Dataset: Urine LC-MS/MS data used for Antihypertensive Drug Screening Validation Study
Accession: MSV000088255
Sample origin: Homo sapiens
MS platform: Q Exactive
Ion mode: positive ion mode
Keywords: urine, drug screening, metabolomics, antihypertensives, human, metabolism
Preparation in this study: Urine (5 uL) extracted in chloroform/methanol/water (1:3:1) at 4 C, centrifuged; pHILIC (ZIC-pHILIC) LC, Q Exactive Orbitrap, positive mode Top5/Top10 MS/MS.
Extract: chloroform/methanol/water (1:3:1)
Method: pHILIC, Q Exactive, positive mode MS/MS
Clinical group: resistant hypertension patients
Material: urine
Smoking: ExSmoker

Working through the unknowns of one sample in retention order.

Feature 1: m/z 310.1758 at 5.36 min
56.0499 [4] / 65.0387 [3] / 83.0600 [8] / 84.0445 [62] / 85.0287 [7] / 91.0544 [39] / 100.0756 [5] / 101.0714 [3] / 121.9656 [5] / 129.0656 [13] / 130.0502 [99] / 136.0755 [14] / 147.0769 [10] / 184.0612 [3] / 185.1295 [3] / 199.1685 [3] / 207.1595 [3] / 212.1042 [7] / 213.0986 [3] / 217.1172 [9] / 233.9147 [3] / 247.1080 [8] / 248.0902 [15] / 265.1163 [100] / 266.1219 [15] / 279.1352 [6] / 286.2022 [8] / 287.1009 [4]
Small ions: 147.0769 C5H11N2O3+, 136.0755 C8H10NO+, 130.0502 C5H8NO3+, 129.0656 C5H9N2O2+, 91.0544 C7H7+, 85.0287 C4H5O2+, 84.0445 C4H6NO+, 83.0600 C4H7N2+. No formula scored well. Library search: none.

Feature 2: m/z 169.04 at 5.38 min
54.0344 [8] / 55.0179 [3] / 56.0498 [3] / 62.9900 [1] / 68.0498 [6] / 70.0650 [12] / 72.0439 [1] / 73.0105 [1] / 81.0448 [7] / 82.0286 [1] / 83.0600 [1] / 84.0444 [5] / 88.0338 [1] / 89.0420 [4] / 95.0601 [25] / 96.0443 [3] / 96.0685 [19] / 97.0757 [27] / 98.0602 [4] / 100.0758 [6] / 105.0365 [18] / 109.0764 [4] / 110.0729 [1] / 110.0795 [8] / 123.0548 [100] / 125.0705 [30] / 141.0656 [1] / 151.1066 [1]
Small ions: 95.0601 C5H7N2+. No formula scored well. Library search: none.

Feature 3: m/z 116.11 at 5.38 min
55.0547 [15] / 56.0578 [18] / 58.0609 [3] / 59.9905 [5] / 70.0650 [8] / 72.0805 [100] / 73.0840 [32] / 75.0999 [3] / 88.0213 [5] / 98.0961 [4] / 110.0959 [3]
No formula scored well. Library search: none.

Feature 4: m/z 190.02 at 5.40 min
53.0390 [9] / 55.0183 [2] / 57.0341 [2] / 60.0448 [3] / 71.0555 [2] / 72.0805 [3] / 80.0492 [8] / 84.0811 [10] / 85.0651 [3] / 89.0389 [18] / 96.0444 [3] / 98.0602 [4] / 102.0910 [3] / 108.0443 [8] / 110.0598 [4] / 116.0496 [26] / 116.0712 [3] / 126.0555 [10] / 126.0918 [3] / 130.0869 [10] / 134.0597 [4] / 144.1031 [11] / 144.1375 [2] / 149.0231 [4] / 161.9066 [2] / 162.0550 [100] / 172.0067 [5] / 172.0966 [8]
Small ions: 116.0496 C8H6N+. No formula scored well. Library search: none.

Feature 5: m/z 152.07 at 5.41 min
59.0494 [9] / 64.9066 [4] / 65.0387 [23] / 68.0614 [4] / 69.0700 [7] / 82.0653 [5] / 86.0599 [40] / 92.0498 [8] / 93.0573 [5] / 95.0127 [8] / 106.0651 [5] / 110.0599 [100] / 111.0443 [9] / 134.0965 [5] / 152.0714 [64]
Small ions: 111.0443 C6H7O2+, 110.0599 C6H8NO+, 106.0651 C7H8N+, 95.0127 C5H3O2+, 92.0498 C6H6N+, 86.0599 C4H8NO+, 69.0700 C5H9+, 65.0387 C5H5+, 59.0494 C3H7O+. No formula scored well. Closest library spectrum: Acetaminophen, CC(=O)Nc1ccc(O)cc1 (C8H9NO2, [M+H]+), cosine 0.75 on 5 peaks; too weak to name it.

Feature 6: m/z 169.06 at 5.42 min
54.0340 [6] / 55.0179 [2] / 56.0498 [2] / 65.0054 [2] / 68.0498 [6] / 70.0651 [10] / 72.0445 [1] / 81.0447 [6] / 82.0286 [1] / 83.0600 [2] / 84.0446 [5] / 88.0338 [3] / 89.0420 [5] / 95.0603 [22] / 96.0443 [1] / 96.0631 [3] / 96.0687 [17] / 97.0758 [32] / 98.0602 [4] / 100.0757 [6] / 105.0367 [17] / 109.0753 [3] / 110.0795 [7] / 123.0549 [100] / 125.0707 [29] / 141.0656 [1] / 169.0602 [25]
Small ions: 125.0707 C6H9N2O+, 123.0549 C6H7N2O+, 100.0757 C5H10NO+, 97.0758 C5H9N2+, 95.0603 C5H7N2+, 84.0446 C4H6NO+, 81.0447 C4H5N2+, 70.0651 C4H8N+, 68.0498 C4H6N+, 54.0340 C3H4N+. No formula scored well. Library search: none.

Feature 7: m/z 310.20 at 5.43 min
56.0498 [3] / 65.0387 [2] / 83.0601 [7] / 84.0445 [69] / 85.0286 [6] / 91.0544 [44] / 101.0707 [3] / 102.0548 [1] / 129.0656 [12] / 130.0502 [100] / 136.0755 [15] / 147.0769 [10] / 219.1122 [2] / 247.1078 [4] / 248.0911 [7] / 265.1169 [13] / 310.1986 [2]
Small ions: 136.0755 C8H10NO+, 130.0502 C5H8NO3+, 91.0544 C7H7+, 85.0286 C4H5O2+, 84.0445 C4H6NO+, 83.0601 C4H7N2+. No formula scored well. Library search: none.

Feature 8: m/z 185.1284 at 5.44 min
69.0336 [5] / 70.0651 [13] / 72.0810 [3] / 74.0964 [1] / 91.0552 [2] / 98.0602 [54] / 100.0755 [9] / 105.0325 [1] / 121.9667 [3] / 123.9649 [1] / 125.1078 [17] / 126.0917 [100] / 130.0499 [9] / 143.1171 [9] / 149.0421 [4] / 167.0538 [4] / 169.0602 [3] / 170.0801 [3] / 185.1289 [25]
Small ions: 126.0917 C7H12NO+, 125.1078 C7H13N2+, 100.0755 C5H10NO+, 98.0602 C5H8NO+, 70.0651 C4H8N+. No formula scored well. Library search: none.

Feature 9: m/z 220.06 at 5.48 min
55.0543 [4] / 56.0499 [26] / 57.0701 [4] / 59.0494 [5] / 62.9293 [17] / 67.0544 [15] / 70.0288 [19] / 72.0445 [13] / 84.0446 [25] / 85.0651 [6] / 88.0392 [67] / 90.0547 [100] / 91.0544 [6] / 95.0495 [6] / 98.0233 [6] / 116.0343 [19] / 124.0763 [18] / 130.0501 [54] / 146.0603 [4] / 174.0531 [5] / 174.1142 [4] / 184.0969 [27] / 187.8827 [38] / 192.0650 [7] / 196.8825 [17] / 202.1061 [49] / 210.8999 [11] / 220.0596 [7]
Small ions: 130.0501 C5H8NO3+, 116.0343 C4H6NO3+, 98.0233 C4H4NO2+, 95.0495 C6H7O+, 91.0544 C7H7+, 88.0392 C3H6NO2+, 85.0651 C5H9O+, 84.0446 C4H6NO+, 72.0445 C3H6NO+, 70.0288 C3H4NO+, 67.0544 C5H7+, 56.0499 C3H6N+. No formula scored well. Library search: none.

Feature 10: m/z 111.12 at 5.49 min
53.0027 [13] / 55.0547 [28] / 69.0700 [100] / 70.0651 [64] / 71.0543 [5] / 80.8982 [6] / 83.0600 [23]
No formula scored well. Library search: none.

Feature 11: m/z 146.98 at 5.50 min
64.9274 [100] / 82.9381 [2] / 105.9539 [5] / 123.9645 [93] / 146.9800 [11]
Likely inorganic or metal-containing ion. Confidence 0.80.

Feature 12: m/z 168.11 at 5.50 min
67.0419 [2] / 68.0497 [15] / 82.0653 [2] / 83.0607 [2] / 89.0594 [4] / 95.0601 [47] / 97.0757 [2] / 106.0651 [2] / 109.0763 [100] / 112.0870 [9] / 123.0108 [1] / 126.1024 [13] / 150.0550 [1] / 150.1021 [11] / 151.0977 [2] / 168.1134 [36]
Small ions: 126.1024 C6H12N3+, 112.0870 C5H10N3+. No formula scored well. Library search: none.

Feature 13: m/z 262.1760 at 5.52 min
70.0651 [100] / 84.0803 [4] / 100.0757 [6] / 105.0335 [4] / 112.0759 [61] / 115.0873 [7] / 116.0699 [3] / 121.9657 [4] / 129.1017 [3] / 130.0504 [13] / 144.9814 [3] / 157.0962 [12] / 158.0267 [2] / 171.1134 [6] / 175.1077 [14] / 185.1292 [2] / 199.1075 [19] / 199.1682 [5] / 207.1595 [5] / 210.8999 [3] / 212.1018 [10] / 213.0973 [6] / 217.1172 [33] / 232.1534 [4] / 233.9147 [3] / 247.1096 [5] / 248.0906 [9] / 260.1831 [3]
Small ions: 112.0759 C6H10NO+, 100.0757 C5H10NO+, 70.0651 C4H8N+. No formula scored well. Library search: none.

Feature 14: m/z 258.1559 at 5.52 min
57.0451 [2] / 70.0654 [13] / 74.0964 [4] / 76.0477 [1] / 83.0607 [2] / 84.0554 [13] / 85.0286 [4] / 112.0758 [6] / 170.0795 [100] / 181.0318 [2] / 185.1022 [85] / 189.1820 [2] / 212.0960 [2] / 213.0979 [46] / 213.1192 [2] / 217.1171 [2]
Small ions: 112.0758 C6H10NO+, 84.0554 C3H6N3+. No formula scored well. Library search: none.

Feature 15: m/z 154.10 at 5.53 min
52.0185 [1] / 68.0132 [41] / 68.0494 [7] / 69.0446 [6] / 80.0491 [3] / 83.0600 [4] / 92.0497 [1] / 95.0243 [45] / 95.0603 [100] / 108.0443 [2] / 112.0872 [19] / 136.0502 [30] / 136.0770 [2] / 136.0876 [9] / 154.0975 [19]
No formula scored well. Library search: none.

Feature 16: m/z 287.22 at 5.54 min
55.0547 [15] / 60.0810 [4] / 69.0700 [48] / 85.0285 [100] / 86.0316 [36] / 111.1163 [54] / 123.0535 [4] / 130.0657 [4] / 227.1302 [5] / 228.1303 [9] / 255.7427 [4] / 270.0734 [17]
Small ions: 85.0285 C4H5O2+, 69.0700 C5H9+, 55.0547 C4H7+. No formula scored well. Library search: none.

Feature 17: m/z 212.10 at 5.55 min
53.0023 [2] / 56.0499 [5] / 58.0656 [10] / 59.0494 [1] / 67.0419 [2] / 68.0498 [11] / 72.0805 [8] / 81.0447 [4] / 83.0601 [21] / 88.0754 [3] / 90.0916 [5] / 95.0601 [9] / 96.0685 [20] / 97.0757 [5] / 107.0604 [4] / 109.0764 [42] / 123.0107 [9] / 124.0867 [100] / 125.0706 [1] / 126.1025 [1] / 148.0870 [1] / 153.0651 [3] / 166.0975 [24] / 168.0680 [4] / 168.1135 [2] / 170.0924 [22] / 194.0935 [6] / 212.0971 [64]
Small ions: 170.0924 C7H12N3O2+, 97.0757 C5H9N2+, 83.0601 C4H7N2+, 72.0805 C4H10N+, 68.0498 C4H6N+, 56.0499 C3H6N+. No formula scored well. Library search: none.

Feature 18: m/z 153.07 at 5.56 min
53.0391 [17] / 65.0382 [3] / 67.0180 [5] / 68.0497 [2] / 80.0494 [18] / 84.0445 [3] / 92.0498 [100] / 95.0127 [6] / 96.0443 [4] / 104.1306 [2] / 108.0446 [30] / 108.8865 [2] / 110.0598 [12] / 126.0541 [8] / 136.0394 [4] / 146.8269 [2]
No formula scored well. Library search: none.

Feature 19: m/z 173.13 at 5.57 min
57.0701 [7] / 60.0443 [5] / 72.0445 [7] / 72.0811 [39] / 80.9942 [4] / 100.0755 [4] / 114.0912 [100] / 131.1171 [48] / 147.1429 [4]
Small ions: 114.0912 C6H12NO+, 72.0811 C4H10N+, 72.0445 C3H6NO+, 60.0443 C2H6NO+, 57.0701 C4H9+. No formula scored well. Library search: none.
